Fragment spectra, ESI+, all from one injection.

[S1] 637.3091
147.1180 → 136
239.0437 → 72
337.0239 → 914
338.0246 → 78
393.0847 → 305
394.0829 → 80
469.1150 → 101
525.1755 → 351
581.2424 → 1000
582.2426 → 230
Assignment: Ion formula probably C33H51O8P2+. (p = 0.58). Retention time: 386 s.
Structure candidates for C33H50O8P2 [M+H]+, most likely first: CC(C)(C)c1ccc(OP2(=O)OCC3(CO2)COP(=O)(Oc2ccc(C(C)(C)C)cc2C(C)(C)C)OC3)c(C(C)(C)C)c1 (47%); none of these (53%)
Fragment ions: m/z 581.2424 C29H43O8P2+ loss of C4H8; m/z 525.1755 C25H35O8P2+; m/z 469.1150 C21H27O8P2+; m/z 393.0847 C15H23O8P2+; m/z 239.0437 C4H17O7P2+; m/z 147.1180 C11H15+

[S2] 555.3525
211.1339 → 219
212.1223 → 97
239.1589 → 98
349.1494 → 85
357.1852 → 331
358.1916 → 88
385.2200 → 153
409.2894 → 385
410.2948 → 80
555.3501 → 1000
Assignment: [M+Na]+ of C28H52O9; a weak lead is CCCCCCCCCC(CC(=O)O)OC(=O)CC(CCCCCCC)OC1OC(C)C(O)C(O)C1O or something close to it. (p = 0.51). Retention time: 362 s.
Structure candidates for C28H52O9 [M+Na]+, most likely first: CCCCCCCCCC(CC(=O)O)OC(=O)CC(CCCCCCC)OC1OC(C)C(O)C(O)C1O (41%); CCCCCCCCCC(CC(=O)OC(CCCCCCC)CC(=O)O)OC1OC(C)C(O)C(O)C1O (14%); none of these (45%)
Fragment ions: m/z 555.3501 precursor; m/z 409.2894 C22H42NaO5+; m/z 357.1852 C16H30NaO7+; m/z 239.1589 C12H24NaO3+; m/z 211.1339 C12H19O3+

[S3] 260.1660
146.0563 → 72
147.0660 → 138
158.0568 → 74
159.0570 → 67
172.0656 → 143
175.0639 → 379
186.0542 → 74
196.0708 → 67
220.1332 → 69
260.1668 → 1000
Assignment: [M+H]+ of C16H21NO2; a weak lead is 2-heptyl-3-hydroxy-4(1H)-Quinolone, CCCCCCCc1nc2ccccc2c(O)c1O or something close to it. Retention time: 339 s.

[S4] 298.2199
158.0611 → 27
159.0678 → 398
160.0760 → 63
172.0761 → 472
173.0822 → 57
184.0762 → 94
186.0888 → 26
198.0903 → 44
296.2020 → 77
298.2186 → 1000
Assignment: [M+H]+ of C20H27NO; a weak lead is CCCCCCCCC=CCc1cc(=O)c2ccccc2[nH]1 or something close to it. Likely class: Quinolines and derivatives. (p = 0.52). Retention time: 295 s.
Structure candidates for C20H27NO [M+H]+, most likely first: CCCCCCCCC=CCc1cc(=O)c2ccccc2[nH]1 (52%); 2-[(E)-dec-1-enyl]-1-methylquinolin-4-one, CCCCCCCCC=Cc1cc(=O)c2ccccc2n1C (6%); 2-octyl-1-prop-1-enylquinolin-4-one, CC=Cn1c(CCCCCCCC)cc(=O)c2ccccc21 (4%); none of these (38%)
Fragment ions: m/z 298.2186 precursor; m/z 198.0903 C13H12NO+; m/z 184.0762 C12H10NO+; m/z 172.0761 C11H10NO+; m/z 160.0760 C10H10NO+; m/z 158.0611 C10H8NO+

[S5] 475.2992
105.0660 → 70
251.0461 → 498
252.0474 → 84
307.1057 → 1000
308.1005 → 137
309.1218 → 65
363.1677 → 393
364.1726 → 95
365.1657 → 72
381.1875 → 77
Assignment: Ion C28H44O4P+, likely [M+H]+ of C28H43O4P; structure open. Likely class: Organic phosphoric acids and derivatives. (p = 0.85). Retention time: 376 s.
Structure candidates for C28H43O4P [M+H]+, most likely first: bis(2,4-ditert-butylphenyl) hydrogen phosphate, CC(C)(C)c1ccc(OP(=O)(O)Oc2ccc(C(C)(C)C)cc2C(C)(C)C)c(C(C)(C)C)c1 (30%); bis(2,6-ditert-butylphenyl) hydrogen phosphate, CC(C)(C)c1cccc(C(C)(C)C)c1OP(=O)(O)Oc1c(C(C)(C)C)cccc1C(C)(C)C (7%); CC(C)(C)CC(C)(C)c1ccc(OP(=O)(O)Oc2ccc(C(C)(C)CC(C)(C)C)cc2)cc1 (4%); bis(3,5-ditert-butylphenyl) hydrogen phosphate, CC(C)(C)c1cc(OP(=O)(O)Oc2cc(C(C)(C)C)cc(C(C)(C)C)c2)cc(C(C)(C)C)c1 (3%); none of these (56%)
Fragment ions: m/z 363.1677 C20H28O4P+; m/z 309.1218 C16H22O4P+; m/z 307.1057 C16H20O4P+

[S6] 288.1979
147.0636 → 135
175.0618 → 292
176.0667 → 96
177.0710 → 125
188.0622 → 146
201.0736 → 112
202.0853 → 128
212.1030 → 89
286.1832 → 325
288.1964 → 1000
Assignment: Ion formula probably C18H26NO2+. This scan alone may not settle the call. Retention time: 347 s.

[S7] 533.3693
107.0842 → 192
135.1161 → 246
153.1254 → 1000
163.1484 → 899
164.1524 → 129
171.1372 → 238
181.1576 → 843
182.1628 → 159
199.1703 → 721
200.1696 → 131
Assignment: The ion is C28H53O9+. Likely class: Fatty Acyls. (p = 0.98). Retention time: 362 s.
Fragment ions: m/z 199.1703 C12H23O2+; m/z 181.1576 C12H21O+; m/z 171.1372 C10H19O2+; m/z 163.1484 C12H19+; m/z 135.1161 C10H15+; m/z 107.0842 C8H11+

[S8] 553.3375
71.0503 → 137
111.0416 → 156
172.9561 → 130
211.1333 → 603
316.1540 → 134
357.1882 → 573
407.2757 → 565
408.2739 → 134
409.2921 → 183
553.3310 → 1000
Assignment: Ion C28H50NaO9+, likely [M+Na]+ of C28H50O9; structure open. Likely class: Fatty Acyls. This scan alone may not settle the call. (p = 0.89). Retention time: 347 s.
Structure candidates for C28H50O9 [M+Na]+, most likely first: CCCCCCC=CCC(CC(=O)OC(CCCCCCC)CC(=O)O)OC1OC(C)C(O)C(O)C1O (16%); CCCCCCCC=CC(CC(=O)O)OC(=O)CC(CCCCCCC)OC1OC(C)C(O)C(O)C1O (in silico) (5%); none of these (79%)
Fragment ions: m/z 553.3310 precursor; m/z 407.2757 C22H40NaO5+; m/z 211.1333 C12H19O3+; m/z 111.0416 C4H8NaO2+; m/z 71.0503 C4H7O+

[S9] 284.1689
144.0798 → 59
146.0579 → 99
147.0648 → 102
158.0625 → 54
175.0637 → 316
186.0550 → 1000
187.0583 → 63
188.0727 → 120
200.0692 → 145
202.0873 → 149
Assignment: Likely calcium adduct ion: CaC14H30NS+. (p = 0.53). Retention time: 302 s.

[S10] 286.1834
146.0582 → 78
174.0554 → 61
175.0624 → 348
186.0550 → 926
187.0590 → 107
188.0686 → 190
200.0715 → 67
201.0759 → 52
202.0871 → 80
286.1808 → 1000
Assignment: Likely calcium adduct ion: CaC15H29NNa+. (p = 0.79). Retention time: 305 s.

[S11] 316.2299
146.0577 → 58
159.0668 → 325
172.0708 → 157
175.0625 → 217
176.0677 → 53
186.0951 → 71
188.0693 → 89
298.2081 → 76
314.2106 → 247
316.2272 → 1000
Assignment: Ion formula probably C20H30NO2+. This scan alone may not settle the call. Retention time: 316 s.

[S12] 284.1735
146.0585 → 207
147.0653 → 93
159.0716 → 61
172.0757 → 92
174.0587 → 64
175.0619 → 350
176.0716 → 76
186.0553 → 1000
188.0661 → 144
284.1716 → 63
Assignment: Likely calcium adduct ion: CaC14H30NS+. (p = 0.58). Retention time: 299 s.

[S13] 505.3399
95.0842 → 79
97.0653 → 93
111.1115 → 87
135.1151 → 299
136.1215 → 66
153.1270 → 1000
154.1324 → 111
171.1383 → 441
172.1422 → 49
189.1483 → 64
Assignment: [M+H]+ of C26H48O9; probably Rha-C10-C10, CCCCCCCC(CC(=O)O)OC(=O)CC(CCCCCCC)OC1OC(C)C(O)C(O)C1O or a near isomer. Likely class: Fatty Acyls. (p = 0.80). Retention time: 329 s.
Structure candidates for C26H48O9 [M+H]+, most likely first: Rha-C10-C10, CCCCCCCC(CC(=O)O)OC(=O)CC(CCCCCCC)OC1OC(C)C(O)C(O)C1O (80%); none of these (20%)
Fragment ions: m/z 189.1483 C10H21O3+; m/z 171.1383 C10H19O2+; m/z 153.1270 C10H17O+; m/z 135.1151 C10H15+; m/z 97.0653 C6H9O+; m/z 95.0842 C7H11+

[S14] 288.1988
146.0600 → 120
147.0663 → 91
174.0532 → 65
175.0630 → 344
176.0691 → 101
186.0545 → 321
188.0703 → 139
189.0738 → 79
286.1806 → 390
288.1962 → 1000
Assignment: The ion is C18H26NO2+. Retention time: 301 s.

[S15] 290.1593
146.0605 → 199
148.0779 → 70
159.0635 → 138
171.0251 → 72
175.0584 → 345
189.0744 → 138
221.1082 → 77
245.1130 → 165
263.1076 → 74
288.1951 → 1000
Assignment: Likely calcium adduct ion: CaC13H29NOCl+. (p = 0.60). Retention time: 322 s.

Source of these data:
Organism: Pseudomonas aeruginosa
Acquired on: microTOF LC
Preparation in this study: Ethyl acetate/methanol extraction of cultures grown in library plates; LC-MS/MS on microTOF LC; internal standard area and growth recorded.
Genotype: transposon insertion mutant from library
Strain: PA14
Extract: ethyl acetate/methanol
Data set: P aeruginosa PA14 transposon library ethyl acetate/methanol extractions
